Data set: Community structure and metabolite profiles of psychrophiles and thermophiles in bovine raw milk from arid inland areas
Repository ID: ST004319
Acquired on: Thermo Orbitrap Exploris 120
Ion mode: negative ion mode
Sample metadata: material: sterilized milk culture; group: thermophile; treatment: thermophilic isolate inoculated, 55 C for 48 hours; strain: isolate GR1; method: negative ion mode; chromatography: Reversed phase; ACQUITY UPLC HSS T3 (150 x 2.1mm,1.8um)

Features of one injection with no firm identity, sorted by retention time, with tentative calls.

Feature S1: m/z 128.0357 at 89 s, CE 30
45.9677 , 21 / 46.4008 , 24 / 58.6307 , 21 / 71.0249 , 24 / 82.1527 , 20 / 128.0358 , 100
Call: Tentative composition C5H6NO3-. A better scan would help confirm this. Much of the strong signal is not assigned to this ion.

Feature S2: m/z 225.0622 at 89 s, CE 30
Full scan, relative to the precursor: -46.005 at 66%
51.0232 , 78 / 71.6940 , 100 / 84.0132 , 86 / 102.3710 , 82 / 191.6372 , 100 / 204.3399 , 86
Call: Ion formula C7H13O8-; adduct and structure open. Another ion of the same compound would help confirm this. Much of the strong signal is not assigned to this ion.

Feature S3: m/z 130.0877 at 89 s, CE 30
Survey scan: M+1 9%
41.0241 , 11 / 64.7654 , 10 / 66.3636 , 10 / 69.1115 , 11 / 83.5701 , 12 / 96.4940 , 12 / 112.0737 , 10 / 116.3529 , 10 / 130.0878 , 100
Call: Ion formula C6H12NO2-; adduct and structure open. A better scan would help confirm this.

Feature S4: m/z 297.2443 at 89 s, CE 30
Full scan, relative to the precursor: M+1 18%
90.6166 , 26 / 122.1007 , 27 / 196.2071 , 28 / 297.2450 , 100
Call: Tentative composition C18H33O3-. A better scan would help confirm this.

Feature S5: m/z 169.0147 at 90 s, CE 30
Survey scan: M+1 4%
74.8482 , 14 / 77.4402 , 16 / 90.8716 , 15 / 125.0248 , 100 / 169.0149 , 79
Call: Likely formula C7H6O5 ([M-H]-, ion C7H5O5-). A better scan would help confirm this.
Peak formulas, by exact mass: m/z 169.0149 C7H5O5- precursor | m/z 125.0248 C6H5O3- (loss of CO2)
Chance of each structure for C7H6O5 [M-H]-: Gallic acid, O=C(O)c1cc(O)c(O)c(O)c1, p=32% | Phloroglucinol carboxylic acid, O=C(O)c1c(O)cc(O)cc1O, p=19% | something else, p=49%

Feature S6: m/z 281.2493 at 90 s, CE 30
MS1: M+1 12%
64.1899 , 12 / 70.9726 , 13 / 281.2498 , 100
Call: Ion formula C18H33O2-; adduct and structure open. A better scan would help confirm this.

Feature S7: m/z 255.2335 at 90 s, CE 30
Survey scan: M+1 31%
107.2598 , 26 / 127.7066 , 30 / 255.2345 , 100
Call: Tentative composition C16H31O2-. A better scan would help confirm this.

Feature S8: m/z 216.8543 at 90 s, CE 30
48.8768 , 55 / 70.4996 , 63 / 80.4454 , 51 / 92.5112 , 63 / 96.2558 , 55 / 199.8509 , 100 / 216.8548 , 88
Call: Reads as inorganic or metal-containing ion. A better scan would help confirm this.

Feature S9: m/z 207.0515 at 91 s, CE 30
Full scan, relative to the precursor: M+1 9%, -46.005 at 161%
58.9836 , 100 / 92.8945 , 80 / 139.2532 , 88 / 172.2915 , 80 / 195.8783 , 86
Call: Tentative composition C7H11O7-. Much of the strong signal is not assigned to this ion.

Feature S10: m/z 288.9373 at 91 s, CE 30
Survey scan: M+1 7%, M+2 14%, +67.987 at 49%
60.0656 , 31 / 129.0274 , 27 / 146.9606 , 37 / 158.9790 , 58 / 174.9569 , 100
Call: Reads as inorganic or metal-containing ion.

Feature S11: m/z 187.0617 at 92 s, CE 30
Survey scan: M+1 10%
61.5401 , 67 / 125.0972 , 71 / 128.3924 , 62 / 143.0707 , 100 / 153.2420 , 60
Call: Ion formula C8H11O5-; adduct and structure open. A better scan would help confirm this. Much of the strong signal is not assigned to this ion.

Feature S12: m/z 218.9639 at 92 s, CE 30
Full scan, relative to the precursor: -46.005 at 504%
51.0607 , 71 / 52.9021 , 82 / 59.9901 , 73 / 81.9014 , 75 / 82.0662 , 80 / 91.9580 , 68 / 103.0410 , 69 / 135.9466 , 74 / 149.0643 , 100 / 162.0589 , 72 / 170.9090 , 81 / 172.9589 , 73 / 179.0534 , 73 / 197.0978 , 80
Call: Reads as inorganic or metal-containing ion. A better scan would help confirm this.

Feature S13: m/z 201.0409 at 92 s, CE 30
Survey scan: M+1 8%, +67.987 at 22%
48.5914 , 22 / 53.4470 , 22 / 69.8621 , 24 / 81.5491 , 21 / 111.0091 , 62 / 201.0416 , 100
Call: Ion formula C8H9O6-; adduct and structure open. A better scan would help confirm this.

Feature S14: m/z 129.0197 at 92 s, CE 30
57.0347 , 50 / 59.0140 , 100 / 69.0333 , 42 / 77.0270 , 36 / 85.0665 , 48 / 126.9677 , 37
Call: Ion formula C5H5O4-; adduct and structure open. The spectrum may be mixed.

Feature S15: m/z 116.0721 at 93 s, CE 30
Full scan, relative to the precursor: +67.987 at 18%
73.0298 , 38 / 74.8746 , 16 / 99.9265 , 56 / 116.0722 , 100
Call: Likely formula C5H11NO2 ([M-H]-, ion C5H10NO2-).

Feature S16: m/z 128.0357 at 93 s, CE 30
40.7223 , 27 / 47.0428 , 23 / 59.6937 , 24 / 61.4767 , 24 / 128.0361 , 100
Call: Ion formula C5H6NO3-; adduct and structure open. A better scan would help confirm this.

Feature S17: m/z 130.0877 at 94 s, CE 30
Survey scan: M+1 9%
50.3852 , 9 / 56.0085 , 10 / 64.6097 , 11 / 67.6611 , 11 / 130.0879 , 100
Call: Ion formula C6H12NO2-; adduct and structure open. A better scan would help confirm this.

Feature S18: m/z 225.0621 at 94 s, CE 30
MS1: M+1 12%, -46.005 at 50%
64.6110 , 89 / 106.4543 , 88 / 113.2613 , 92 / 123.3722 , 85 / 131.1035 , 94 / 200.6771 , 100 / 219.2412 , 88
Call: Tentative composition C7H13O8-. Another ion of the same compound would help confirm this. Much of the strong signal is not assigned to this ion.

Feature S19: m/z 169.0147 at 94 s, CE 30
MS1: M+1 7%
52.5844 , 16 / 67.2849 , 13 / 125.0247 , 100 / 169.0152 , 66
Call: Likely formula C7H6O5 ([M-H]-, ion C7H5O5-). A better scan would help confirm this.
Peak formulas, by exact mass: m/z 169.0152 C7H5O5- precursor | m/z 125.0247 C6H5O3- (loss of CO2)
Chance of each structure for C7H6O5 [M-H]-: Gallic acid, O=C(O)c1cc(O)c(O)c(O)c1, p=30% | Phloroglucinol carboxylic acid, O=C(O)c1c(O)cc(O)cc1O, p=21% | 4-hydroxy-2-methyl-6-oxopyran-3-carboxylic acid, Cc1oc(=O)cc(O)c1C(=O)O, p=5% | 2,3,5-Trihydroxybenzoic acid, O=C(O)c1cc(O)cc(O)c1O, p=3% | something else, p=41%

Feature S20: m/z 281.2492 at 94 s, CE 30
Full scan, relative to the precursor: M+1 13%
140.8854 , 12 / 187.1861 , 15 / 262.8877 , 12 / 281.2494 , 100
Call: Ion formula C18H33O2-; adduct and structure open.

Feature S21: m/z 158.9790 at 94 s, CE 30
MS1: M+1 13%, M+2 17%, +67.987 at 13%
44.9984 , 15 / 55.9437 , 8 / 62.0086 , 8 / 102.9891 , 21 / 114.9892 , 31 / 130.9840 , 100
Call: Reads as magnesium adduct ion (MgC3H3O6-).

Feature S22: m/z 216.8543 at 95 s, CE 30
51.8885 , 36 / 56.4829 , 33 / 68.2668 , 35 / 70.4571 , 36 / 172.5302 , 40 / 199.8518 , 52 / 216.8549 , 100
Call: Reads as inorganic or metal-containing ion. A better scan would help confirm this.

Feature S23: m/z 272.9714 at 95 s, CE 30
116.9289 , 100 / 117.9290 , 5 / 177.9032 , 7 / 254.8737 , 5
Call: Reads as inorganic or metal-containing ion. The spectrum may be mixed.

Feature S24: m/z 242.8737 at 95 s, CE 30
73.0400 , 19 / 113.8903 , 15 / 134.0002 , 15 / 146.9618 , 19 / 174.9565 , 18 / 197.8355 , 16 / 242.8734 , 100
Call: Reads as inorganic or metal-containing ion.

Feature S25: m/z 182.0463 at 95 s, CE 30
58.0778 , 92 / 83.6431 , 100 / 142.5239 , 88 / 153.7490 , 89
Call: Ion formula C8H8NO4-; adduct and structure open. A better scan would help confirm this. Much of the strong signal is not assigned to this ion.

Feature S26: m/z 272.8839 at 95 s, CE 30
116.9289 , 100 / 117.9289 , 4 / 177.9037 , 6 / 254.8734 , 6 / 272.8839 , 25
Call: Reads as inorganic or metal-containing ion.

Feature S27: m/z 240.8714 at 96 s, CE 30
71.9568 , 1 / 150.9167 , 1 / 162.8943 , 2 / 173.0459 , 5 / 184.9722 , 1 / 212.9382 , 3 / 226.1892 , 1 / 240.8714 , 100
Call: Reads as inorganic or metal-containing ion. A better scan would help confirm this.

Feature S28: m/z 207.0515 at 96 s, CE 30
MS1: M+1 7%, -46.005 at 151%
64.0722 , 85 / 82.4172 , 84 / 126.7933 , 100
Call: Ion formula C7H11O7-; adduct and structure open. A better scan would help confirm this. Much of the strong signal is not assigned to this ion.

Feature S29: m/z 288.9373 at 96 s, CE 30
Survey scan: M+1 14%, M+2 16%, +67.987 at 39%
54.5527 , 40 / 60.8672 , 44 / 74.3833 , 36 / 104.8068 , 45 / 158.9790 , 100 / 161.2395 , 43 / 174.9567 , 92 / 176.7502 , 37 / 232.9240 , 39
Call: Reads as inorganic or metal-containing ion. A better scan would help confirm this.
